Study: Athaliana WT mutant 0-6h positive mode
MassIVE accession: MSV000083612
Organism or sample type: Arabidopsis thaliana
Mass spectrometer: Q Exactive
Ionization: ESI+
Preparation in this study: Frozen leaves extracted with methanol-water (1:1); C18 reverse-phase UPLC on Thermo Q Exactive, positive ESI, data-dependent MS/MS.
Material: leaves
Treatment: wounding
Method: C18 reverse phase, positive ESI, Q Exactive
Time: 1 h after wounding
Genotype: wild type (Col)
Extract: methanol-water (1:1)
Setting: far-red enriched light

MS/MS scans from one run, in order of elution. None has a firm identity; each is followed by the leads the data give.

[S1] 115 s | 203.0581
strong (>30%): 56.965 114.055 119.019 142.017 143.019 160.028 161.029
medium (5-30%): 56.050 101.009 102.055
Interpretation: Fragments with one fitting formula: 114.055 C5H8NO2+, 102.055 C4H8NO2+, 56.050 C3H6N+.

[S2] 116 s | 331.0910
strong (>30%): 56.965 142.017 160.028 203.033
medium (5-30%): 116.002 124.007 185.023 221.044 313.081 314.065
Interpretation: Probably not a sample metabolite as such: calcium adduct ion, CaC10H19N4O6+.

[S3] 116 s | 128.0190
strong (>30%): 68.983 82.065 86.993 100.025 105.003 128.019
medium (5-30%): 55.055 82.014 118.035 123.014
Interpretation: Probably not a sample metabolite as such: magnesium adduct ion, MgC3H6NO3+.

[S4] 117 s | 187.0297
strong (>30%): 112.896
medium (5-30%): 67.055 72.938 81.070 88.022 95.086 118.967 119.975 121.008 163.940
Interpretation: Not annotated.

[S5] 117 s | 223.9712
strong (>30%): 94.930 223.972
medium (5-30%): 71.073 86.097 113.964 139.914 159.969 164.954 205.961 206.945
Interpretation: Likely inorganic or metal-containing ion.

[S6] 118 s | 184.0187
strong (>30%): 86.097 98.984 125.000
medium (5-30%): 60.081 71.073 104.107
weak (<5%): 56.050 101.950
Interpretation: Ion formula probably C6H11KNOS+. Another ion of the same compound would help confirm this. Some main peaks are unassigned, so the spectrum may be mixed.

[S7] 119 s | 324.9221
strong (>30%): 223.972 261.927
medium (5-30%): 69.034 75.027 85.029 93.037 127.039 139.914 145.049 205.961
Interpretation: Likely inorganic or metal-containing ion.

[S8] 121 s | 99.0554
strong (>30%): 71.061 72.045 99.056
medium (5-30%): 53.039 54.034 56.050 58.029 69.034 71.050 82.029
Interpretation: Mass differences fit NH3 to 82.029, HCN to 72.045, CO to 71.061, CH3NO to 54.034. Likely formula C4H6N2O ([M+H]+, ion C4H7N2O+).
Chance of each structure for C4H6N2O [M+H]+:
4H-1,4-oxazin-3-amine, NC1=COC=CN1: 5%
3-Amino-5-methylisoxazole, Cc1cc(N)no1: 5%
other: 90%

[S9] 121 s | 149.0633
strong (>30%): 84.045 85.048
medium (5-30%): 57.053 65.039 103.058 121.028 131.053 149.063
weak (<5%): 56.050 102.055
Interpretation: Mass differences fit H2O to 131.053, CH2O2 to 103.058, CH2O2 + H2O to 85.048. The ion is C5H10NO4+. What was isolated is the M+1 isotope of that ion.

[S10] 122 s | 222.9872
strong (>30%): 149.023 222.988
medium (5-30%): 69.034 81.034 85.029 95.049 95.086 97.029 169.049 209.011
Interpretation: Not annotated.

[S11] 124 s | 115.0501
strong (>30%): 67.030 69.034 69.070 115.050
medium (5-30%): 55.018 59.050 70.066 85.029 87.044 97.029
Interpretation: Likely formula C4H6N2O2 ([M+H]+, ion C4H7N2O2+).

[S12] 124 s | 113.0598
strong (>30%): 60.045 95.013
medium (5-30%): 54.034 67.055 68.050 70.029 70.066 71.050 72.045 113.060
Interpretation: Mass differences fit C2H2O to 71.050, CH2O2 to 67.055. Fragments with one fitting formula: 72.045 C3H6NO+, 71.050 C4H7O+, 68.050 C4H6N+, 67.055 C5H7+, 54.034 C3H4N+.

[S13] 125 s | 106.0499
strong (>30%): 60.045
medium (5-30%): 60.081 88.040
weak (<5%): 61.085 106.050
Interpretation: Mass differences fit H2O to 88.040, CH2O2 to 60.045. Likely SERINE, NC(CO)C(=O)O (C3H7NO3, [M+H]+). Likely class: Carboxylic acids and derivatives.
Chance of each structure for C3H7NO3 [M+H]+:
SERINE, NC(CO)C(=O)O: 75%
other: 25%

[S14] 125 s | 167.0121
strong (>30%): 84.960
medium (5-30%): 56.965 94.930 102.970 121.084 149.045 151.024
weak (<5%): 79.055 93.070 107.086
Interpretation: Probably not a sample metabolite as such: calcium adduct ion, CaC5H7N2O2+.

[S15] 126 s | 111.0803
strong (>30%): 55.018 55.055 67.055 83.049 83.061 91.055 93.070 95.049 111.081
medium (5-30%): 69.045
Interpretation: Mass differences fit H2O to 93.070, C2H4 to 83.049, C4H8 to 55.018. Fragments with one fitting formula: 93.070 C7H9+, 83.061 C4H7N2+, 83.049 C5H7O+, 55.055 C4H7+, 55.018 C3H3O+.

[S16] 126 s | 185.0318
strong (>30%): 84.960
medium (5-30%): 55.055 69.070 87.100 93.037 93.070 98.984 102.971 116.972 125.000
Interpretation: Ion formula probably C5H10KN2O3+. Another ion of the same compound would help confirm this. Some main peaks are unassigned, so the spectrum may be mixed.

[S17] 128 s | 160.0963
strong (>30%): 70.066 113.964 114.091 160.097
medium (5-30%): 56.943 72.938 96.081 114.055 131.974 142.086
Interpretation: Mass differences fit CH2O2 to 114.091, CH2O2 + H2O to 96.081. Likely formula C7H13NO3 ([M+H]+, ion C7H14NO3+).
Chance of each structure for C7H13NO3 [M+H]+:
Medicanine, O=C(O)C1CCN1CCCO: 40%
1-(2-hydroxyethyl)pyrrolidine-2-carboxylic acid, O=C(O)C1CCCN1CCO: 6%
1-(1-hydroxyethyl)pyrrolidine-2-carboxylic acid, CC(O)N1CCCC1C(=O)O: 5%
other: 49%

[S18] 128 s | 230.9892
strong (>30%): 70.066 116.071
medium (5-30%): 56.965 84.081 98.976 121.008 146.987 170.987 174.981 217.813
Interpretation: Unassigned.

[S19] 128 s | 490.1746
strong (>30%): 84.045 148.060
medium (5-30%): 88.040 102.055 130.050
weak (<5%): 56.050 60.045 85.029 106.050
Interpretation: Fragments with one fitting formula: 130.050 C5H8NO3+, 102.055 C4H8NO2+, 88.040 C3H6NO2+, 84.045 C4H6NO+. Often a marker: 84.045 (glutamate or glutamine fragment); isomers are possible. Ranked ion formulas (unconfirmed): C17H32NO15+, score 0.87; C30H24N3O4+, score 0.12.

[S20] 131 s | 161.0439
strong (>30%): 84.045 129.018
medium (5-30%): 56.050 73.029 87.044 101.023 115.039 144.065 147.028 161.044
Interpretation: Mass differences fit CH4O to 129.018, CH2O2 to 115.039, C2H4O2 to 101.023, C2H2O3 to 87.044. Likely formula C6H8O5 ([M+H]+, ion C6H9O5+).
Chance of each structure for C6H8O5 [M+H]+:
2-hydroxy-3,4-dimethoxy-2H-furan-5-one, COC1=C(OC)C(O)OC1=O: 8%
COC1=C(O)C(=O)OC1OC (in silico): 5%
other: 87%

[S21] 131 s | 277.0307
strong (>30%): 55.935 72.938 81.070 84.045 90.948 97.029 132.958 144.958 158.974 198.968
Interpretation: Fragments with one fitting formula: 97.029 C5H5O2+.

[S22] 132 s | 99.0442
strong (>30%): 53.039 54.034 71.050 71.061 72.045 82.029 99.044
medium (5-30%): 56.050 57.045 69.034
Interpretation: Mass differences fit CO to 71.050, CH2O to 69.034, CH2O2 to 53.039. Likely formula C5H6O2 ([M+H]+, ion C5H7O2+).

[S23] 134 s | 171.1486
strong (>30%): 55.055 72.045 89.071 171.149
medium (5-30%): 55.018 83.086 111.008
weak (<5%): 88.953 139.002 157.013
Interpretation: Likely formula C9H18N2O ([M+H]+, ion C9H19N2O+).
Chance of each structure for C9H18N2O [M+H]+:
3-Cyclohexyl-1,1-dimethylurea, CN(C)C(=O)NC1CCCCC1: 36%
other: 64%

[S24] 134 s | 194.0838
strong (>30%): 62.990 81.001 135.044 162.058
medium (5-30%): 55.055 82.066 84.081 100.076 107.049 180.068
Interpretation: Mass differences fit CH4O to 162.058. Likely formula C7H15NO3S ([M+H]+, ion C7H16NO3S+).

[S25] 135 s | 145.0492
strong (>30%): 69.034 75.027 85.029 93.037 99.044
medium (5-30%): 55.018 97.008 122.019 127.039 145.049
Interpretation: Mass differences fit H2O to 127.039, CH2O2 to 99.044, C2H4O2 to 85.029. The ion is C6H9O4+. Some main peaks are unassigned, so the spectrum may be mixed.

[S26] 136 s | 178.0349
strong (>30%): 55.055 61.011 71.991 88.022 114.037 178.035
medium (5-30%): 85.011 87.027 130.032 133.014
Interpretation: Mass differences fit CH3NO to 133.014, CH4S to 130.032. Tentatively sulforaphane, C[S+]([O-])CCCCN=C=S or a related isomer (C6H11NOS2, [M+H]+).
Chance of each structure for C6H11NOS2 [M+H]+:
sulforaphane, C[S+]([O-])CCCCN=C=S: 48%
other: 52%

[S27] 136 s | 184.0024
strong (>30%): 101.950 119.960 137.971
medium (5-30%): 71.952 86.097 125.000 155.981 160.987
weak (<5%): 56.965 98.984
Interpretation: Likely inorganic or metal-containing ion.

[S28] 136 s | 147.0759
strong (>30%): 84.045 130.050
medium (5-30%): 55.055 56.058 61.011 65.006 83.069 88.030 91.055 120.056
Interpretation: Mass differences fit NH3 to 130.050. Tentatively Glutamine, NC(=O)CCC(N)C(=O)O (C5H10N2O3, [M+H]+). Likely class: Carboxylic acids and derivatives.
Chance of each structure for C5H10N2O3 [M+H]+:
Glutamine, NC(=O)CCC(N)C(=O)O: 51%
other: 49%

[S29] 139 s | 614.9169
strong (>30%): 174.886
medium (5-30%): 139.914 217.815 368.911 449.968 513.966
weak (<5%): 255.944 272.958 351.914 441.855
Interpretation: Likely inorganic or metal-containing ion.

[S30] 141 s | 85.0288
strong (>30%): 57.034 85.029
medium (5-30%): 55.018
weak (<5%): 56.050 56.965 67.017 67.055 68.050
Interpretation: Mass differences fit CO to 57.034, CH2O to 55.018. Likely formula C4H4O2 ([M+H]+, ion C4H5O2+).
Chance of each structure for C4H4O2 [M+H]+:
2(5H)-Furanone, O=C1C=CCO1: 19%
other: 81%

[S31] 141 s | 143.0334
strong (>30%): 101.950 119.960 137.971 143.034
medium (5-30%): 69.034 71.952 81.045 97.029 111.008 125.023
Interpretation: Mass differences fit H2O to 125.023, CH4O to 111.008, CH2O2 to 97.029, C2H2O3 to 69.034. The ion is C6H7O4+. Another ion of the same compound would help confirm this.

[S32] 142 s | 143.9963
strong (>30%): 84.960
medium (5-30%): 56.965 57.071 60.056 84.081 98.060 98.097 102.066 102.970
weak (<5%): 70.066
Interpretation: Likely inorganic or metal-containing ion.

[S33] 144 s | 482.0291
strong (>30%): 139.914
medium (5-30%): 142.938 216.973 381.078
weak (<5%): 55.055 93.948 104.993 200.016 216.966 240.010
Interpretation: Likely inorganic or metal-containing ion.

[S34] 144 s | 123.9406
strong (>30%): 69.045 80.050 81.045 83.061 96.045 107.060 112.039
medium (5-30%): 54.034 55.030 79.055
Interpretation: Unassigned.
